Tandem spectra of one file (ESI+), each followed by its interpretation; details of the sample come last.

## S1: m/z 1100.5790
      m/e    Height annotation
  594.326       100
  337.224        85
  183.150        83 C10H19N2O+
  155.082        72 C7H11N2O2+
  365.219        64
  230.114        61 C9H16N3O4+
 1100.579        44 C55H78N11O13+ (precursor)
  217.134        39 C13H17N2O+
  838.448        35 C41H60N9O10+
  252.135        34 C12H18N3O3+
  245.129        27 C14H17N2O2+
  136.076        22 C8H10NO+
  235.145        19 C13H19N2O2+
  263.140        17 C14H19N2O3+
  240.171        14 C12H22N3O2+
  871.471        13
  609.341         8
  115.087         7 C5H11N2O+
What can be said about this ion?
Composition C55H78N11O13+; not identified further. (p = 0.97). Observed at 10.5 min.

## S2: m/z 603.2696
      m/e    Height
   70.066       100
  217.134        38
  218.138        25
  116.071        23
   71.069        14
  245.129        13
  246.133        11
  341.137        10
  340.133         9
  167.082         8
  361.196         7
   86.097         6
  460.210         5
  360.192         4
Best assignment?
C29H40N5O7S+; most likely C29H39N5O7S as [M+H]+. No structure assigned. The selected precursor is its M+1 isotope peak. (p = 0.73). Observed at 10.6 min.

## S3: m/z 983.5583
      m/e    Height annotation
  360.192       100 C19H26N3O4+
   70.066        65  C4H8N+
  263.139        60 C14H19N2O3+
  197.129        48 C10H17N2O2+
  169.134        38 C9H17N2O+
  296.197        30 C15H26N3O3+
  624.374        30
  606.364        22
  525.305        12
  212.103        11 C9H14N3O3+
   72.082        11 C4H10N+
  508.278         6
  507.294         6
  395.267         6 C20H35N4O4+
  298.177         6 C14H24N3O4+
  140.071         6 C7H10NO2+
  292.129         5
  184.109         5 C8H14N3O2+
Which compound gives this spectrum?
Tentative composition C48H75N10O12+. (p = 0.70). Observed at 10.6 min.

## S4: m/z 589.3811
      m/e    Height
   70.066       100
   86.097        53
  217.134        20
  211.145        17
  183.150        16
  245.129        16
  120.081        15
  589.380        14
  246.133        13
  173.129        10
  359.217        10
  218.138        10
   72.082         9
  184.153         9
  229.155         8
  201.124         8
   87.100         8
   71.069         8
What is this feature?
[M+H]+ of C31H49N5O6; a weak lead is CCC(C)C(NC(=O)C1CCCN1C(=O)C(N)Cc1ccccc1)C(=O)NC(CC(C)C)C(=O)NC(C(=O)O)C(C)C or something close to it. Class: Polypeptides. The selected precursor is its M+1 isotope peak. (p = 0.52). Observed at 10.7 min.

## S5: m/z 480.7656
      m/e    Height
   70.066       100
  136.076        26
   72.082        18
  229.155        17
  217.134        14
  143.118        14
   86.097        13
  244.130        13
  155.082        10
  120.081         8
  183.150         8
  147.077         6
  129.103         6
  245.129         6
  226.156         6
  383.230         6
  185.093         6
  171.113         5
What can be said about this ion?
Fragments with one fitting formula: 171.113 C8H15N2O2+, 155.082 C7H11N2O2+, 147.077 C5H11N2O3+, 143.118 C7H15N2O+, 136.076 C8H10NO+, 129.103 C6H13N2O+, 120.081 C8H10N+, 86.097 C5H12N+. Observed at 10.7 min.

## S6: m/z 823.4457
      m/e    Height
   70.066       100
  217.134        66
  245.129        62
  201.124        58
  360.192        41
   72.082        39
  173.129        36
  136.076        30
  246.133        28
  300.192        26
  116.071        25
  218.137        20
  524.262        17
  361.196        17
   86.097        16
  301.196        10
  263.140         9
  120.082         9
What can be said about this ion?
Fragments with one fitting formula: 173.129 C8H17N2O2+, 136.076 C8H10NO+, 120.082 C8H10N+, 116.071 C5H10NO2+, 86.097 C5H12N+. Observed at 10.7 min.

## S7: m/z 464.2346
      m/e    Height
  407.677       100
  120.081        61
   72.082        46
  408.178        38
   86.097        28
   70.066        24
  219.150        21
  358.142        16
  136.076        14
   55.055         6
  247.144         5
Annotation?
Fragments with one fitting formula: 136.076 C8H10NO+, 120.081 C8H10N+, 86.097 C5H12N+. Observed at 10.7 min.

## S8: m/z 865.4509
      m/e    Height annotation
   70.066       100  C4H8N+
  278.151        42 C14H20N3O3+
  544.282        22
  230.114        21 C9H16N3O4+
  296.161        14 C14H22N3O4+
  599.320        14
   86.097        14 C5H12N+
  181.097        12 C9H13N2O2+
  391.235         9 C20H31N4O4+
  268.166         9 C13H22N3O3+
  183.150         8 C10H19N2O+
  171.113         7 C8H15N2O2+
  698.390         5
  199.108         5
  155.082         5 C7H11N2O2+
  252.135         5 C12H18N3O3+
  211.144         5 C11H19N2O2+
   72.082         5 C4H10N+
Which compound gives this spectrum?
Tentative composition C40H65N8O11S+. (p = 0.77). Observed at 10.7 min.

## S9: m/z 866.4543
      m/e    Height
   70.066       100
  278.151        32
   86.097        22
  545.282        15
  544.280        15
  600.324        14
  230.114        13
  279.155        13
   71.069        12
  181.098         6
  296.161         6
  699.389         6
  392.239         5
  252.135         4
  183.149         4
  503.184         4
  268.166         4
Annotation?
Tentative composition C40H65N8O11S+. The selected precursor is its M+1 isotope peak. (p = 0.76). Observed at 10.7 min.

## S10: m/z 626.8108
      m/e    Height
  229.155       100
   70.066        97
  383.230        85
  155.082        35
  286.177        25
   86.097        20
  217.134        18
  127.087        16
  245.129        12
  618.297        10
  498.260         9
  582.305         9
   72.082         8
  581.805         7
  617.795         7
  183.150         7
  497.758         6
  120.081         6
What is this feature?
Fragments with one fitting formula: 155.082 C7H11N2O2+, 127.087 C6H11N2O+, 120.081 C8H10N+, 86.097 C5H12N+. Observed at 10.7 min.

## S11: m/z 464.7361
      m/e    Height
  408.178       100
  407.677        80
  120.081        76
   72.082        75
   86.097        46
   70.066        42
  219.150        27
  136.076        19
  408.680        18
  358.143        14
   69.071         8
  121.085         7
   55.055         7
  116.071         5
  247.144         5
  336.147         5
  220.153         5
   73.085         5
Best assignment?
Fragments with one fitting formula: 136.076 C8H10NO+, 120.081 C8H10N+, 116.071 C5H10NO2+, 86.097 C5H12N+. Observed at 10.7 min.

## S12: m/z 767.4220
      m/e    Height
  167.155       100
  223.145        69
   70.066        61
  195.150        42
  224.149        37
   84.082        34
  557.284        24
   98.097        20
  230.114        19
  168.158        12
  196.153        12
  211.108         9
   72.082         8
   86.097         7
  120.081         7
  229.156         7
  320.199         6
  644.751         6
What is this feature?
Fragments with one fitting formula: 167.155 C10H19N2+, 120.081 C8H10N+, 98.097 C6H12N+. Observed at 10.8 min.

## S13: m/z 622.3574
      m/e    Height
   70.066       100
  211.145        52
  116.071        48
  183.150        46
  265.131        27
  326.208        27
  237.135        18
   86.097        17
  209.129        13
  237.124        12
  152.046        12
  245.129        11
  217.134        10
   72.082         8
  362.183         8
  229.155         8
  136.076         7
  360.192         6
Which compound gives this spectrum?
Fragments with one fitting formula: 152.046 C6H6N3O2+, 136.076 C8H10NO+, 116.071 C5H10NO2+, 86.097 C5H12N+. Observed at 10.8 min.

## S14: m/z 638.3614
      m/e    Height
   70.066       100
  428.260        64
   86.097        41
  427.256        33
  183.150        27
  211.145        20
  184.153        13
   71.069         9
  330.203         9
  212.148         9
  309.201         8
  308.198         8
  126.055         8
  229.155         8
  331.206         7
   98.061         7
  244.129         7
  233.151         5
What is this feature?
Fragments with one fitting formula: 126.055 C6H8NO2+, 98.061 C5H8NO+, 86.097 C5H12N+. Observed at 10.8 min.

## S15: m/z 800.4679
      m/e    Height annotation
  249.099       100 C11H13N4O3+
  229.155        95 C11H21N2O3+
   70.066        59  C4H8N+
  362.183        42
  183.150        29 C10H19N2O+
  221.104        27 C10H13N4O2+
  572.320        21 C28H42N7O6+
  211.145        19 C11H19N2O2+
  439.293        17
  544.324        14
  360.192         7 C19H26N3O4+
  459.236         7
  334.188         5 C16H24N5O3+
  535.289         4 C25H39N6O7+
Which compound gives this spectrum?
Tentative composition C39H62N9O9+. (p = 0.54). Observed at 10.8 min.

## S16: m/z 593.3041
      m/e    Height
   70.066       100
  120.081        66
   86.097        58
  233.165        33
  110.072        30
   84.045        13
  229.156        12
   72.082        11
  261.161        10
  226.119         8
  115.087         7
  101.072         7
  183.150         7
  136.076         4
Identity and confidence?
Fragments with one fitting formula: 120.081 C8H10N+, 115.087 C5H11N2O+, 110.072 C5H8N3+, 101.072 C4H9N2O+, 86.097 C5H12N+, 84.045 C4H6NO+. Observed at 10.8 min.

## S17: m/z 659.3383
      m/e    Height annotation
   70.066       100  C4H8N+
  659.340        39 C30H48N6NaO9+ (precursor)
  229.155        18 C11H21N2O3+
  230.114        15 C9H16N3O4+
  512.285        15
  120.081        15 C8H10N+
  217.134        11 C13H17N2O+
  558.291        11 C26H41N5NaO7+
   72.082        11 C4H10N+
  445.207        11 C20H30N4NaO6+
   86.097        11 C5H12N+
  155.082        10 C7H11N2O2+
  227.103        10
  344.182         5
  141.103         5 C7H13N2O+
  183.150         5 C10H19N2O+
  199.108         5 C9H15N2O3+
  127.087         4 C6H11N2O+
Annotation?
C30H48N6NaO9+; most likely C30H48N6O9 as [M+Na]+. No structure assigned. This ion alone may not settle the call. (p = 0.79). Observed at 10.8 min.

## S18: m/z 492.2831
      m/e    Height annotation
   70.066       100  C4H8N+
   72.082        47 C4H10N+
  407.692        22
  217.134        22 C13H17N2O+
  143.118        19 C7H15N2O+
  263.139        16 C14H19N2O3+
  120.081        14 C8H10N+
  360.192        12 C19H26N3O4+
  169.134         7 C9H17N2O+
  197.129         7 C10H17N2O2+
  171.113         6 C8H15N2O2+
  344.159         6 C13H22N5O6+
  245.130         6 C14H17N2O2+
  212.104         5 C9H14N3O3+
   86.097         4 C5H12N+
Which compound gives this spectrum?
C24H38N5O6+; most likely C24H34N4O6 as [M+NH4]+. No structure assigned. (p = 0.74). Observed at 10.9 min.

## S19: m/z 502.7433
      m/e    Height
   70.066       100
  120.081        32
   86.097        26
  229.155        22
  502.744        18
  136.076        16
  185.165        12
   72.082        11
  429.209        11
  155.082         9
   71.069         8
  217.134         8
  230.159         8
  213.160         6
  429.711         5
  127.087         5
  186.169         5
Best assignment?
Fragments with one fitting formula: 155.082 C7H11N2O2+, 136.076 C8H10NO+, 120.081 C8H10N+, 86.097 C5H12N+. Observed at 11.0 min.

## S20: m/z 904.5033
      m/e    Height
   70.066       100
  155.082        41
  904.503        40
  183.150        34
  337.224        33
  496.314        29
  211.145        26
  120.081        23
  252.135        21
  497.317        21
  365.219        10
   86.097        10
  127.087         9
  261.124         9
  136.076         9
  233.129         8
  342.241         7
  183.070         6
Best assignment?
C47H67N8O10+; most likely C47H66N8O10 as [M+H]+. No structure assigned. The selected precursor is its M+1 isotope peak. (p = 0.75). Observed at 11.1 min.

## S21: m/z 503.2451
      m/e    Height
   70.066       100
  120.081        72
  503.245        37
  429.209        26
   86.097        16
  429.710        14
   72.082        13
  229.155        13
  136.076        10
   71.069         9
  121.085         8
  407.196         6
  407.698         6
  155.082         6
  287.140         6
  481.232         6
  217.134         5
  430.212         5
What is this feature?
Fragments with one fitting formula: 155.082 C7H11N2O2+, 136.076 C8H10NO+, 120.081 C8H10N+. Observed at 11.1 min.

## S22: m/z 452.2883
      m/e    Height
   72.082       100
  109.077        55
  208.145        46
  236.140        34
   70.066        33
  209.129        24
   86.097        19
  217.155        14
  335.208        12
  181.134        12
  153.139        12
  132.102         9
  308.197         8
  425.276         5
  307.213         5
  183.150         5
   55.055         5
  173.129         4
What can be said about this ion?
Fragments with one fitting formula: 153.139 C9H17N2+, 132.102 C6H14NO2+, 109.077 C6H9N2+, 86.097 C5H12N+. Observed at 11.2 min.

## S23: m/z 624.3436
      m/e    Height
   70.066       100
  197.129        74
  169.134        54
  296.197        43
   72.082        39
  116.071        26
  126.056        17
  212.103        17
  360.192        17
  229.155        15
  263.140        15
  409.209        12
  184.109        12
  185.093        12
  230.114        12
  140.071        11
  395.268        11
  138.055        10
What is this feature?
Fragments with one fitting formula: 169.134 C9H17N2O+, 140.071 C7H10NO2+, 138.055 C7H8NO2+, 126.056 C6H8NO2+, 116.071 C5H10NO2+. Observed at 11.2 min.

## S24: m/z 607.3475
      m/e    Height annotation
   70.066       100  C4H8N+
  169.134        62 C9H17N2O+
  409.209        41 C19H29N4O6+
  381.214        24 C18H29N4O5+
  310.140        21 C14H20N3O5+
  230.114        18 C9H16N3O4+
  197.129        17 C10H17N2O2+
   72.082        15 C4H10N+
  292.130        14 C14H18N3O4+
  508.278        13 C24H38N5O7+ loss of C5H9NO
   86.097        11 C5H12N+
  183.150        10 C10H19N2O+
  296.198         9 C15H26N3O3+
  155.082         8 C7H11N2O2+
  136.076         8 C8H10NO+
  480.282         6 C23H38N5O6+
  116.071         6 C5H10NO2+
  266.114         5 C12H16N3O4+
Which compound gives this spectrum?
Tentative composition C29H47N6O8+. (p = 0.68). Observed at 11.2 min.

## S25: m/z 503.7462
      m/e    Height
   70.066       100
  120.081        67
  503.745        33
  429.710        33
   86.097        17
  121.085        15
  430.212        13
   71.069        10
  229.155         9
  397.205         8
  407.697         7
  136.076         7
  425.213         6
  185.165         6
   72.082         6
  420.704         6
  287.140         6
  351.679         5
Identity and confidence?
Fragments with one fitting formula: 136.076 C8H10NO+, 120.081 C8H10N+, 86.097 C5H12N+. Observed at 11.2 min.

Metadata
Source: Pseudomonas vranovensis
Mass spectrometer: Q Exactive
Preparation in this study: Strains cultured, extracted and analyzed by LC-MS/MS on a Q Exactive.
Sample metadata: strain: T-26
Project: Tiny Earth JGI strains Batch 1
